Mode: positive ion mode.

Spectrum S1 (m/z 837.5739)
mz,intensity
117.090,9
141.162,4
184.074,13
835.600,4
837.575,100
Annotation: Best ion formula, uncertain: C46H82N2O9P+. RT = 10.6 min

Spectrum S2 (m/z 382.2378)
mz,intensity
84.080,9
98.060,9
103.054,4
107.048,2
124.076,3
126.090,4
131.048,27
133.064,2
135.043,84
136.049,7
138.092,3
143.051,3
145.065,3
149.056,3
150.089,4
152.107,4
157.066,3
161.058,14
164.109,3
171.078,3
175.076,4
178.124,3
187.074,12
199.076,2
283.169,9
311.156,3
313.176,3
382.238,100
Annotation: Tentatively O=C(C=CC=CCCCCCCC=Cc1ccc2c(c1)OCO2)N1CCCC1 or a related isomer (C24H31NO3, [M+H]+). Likely class: Benzodioxoles. RT = 7.9 min.
Chance of each structure for C24H31NO3 [M+H]+: O=C(C=CC=CCCCCCCC=Cc1ccc2c(c1)OCO2)N1CCCC1, p=60%; CC(C)CNC(=O)C=CC=CCCCCC=CC=Cc1ccc2c(c1)OCO2 (in silico), p=3%; something else, p=37%
Annotated peaks: 84.080 C5H10N+; 98.060 C5H8NO+; 103.054 C8H7+; 126.090 C7H12NO+; 131.048 C9H7O+; 135.043 C8H7O2+; 145.065 C10H9O+; 152.107 C9H14NO+; 175.076 C11H11O2+; 283.169 C19H23O2+ (C5H9NO lost); 382.238 C24H32NO3+ (precursor)

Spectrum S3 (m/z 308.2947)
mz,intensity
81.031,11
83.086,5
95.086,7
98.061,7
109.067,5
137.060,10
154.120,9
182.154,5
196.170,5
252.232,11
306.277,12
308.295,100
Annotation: Ion formula C20H38NO+; adduct and structure open. RT = 9.0 min

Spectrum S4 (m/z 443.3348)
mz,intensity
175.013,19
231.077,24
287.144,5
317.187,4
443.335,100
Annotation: Best ion formula, uncertain: C23H48NaO6+. This ion alone may not settle the call. RT = 8.2 min

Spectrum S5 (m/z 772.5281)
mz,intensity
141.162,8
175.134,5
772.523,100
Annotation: Best ion formula, uncertain: C43H76NNaO7P+. This ion alone may not settle the call. RT = 10.0 min

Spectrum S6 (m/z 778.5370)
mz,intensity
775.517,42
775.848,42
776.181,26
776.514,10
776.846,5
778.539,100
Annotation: Best ion formula, uncertain: C44H77NO8P+. RT = 11.1 min

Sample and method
Source given for the study: food metagenome
MS platform: maXis
Preparation in this study: Standard ethanol extraction of food; C18 reversed-phase UHPLC, Bruker maXis Impact, positive polarity LC-MS/MS.
Sample: extract: ethanol; method: C18 RP-UHPLC, maXis Impact, positive LC-MS/MS
Title: GFOP - Food - Plate13 complex
MassIVE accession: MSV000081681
